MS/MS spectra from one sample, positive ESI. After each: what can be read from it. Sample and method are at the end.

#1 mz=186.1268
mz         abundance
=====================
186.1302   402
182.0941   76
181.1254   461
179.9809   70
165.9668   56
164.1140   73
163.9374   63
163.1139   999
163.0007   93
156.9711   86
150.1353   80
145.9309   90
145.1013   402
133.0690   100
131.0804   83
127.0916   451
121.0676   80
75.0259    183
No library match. Formula: undetermined. By mass alone: 145.1013 C11H13+. Elutes at 3.8 min.

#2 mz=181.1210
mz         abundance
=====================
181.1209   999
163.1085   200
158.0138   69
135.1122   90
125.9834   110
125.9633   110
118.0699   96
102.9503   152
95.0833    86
Ion formula C11H17O2+; adduct and structure open. A better scan would help confirm this. Elutes at 4.1 min.

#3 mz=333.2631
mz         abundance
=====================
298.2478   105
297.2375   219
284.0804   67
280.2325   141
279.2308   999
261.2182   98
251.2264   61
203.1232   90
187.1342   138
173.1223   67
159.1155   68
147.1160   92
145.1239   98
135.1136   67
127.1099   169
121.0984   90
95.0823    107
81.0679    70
Ion C18H37O5+, likely [M+H]+ of C18H36O5; structure open. A better scan would help confirm this. Elutes at 4.7 min.
Fragment ions: 147.1160 C11H15+ | 159.1155 C12H15+ | 279.2308 C18H31O2+ (loss of 3 H2O)

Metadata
Acquired on: maXis
Study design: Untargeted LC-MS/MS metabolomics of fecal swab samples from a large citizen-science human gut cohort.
This injection: run type: blank
Project: AmericanGut3K dataset
Keywords: Fecal
Accession: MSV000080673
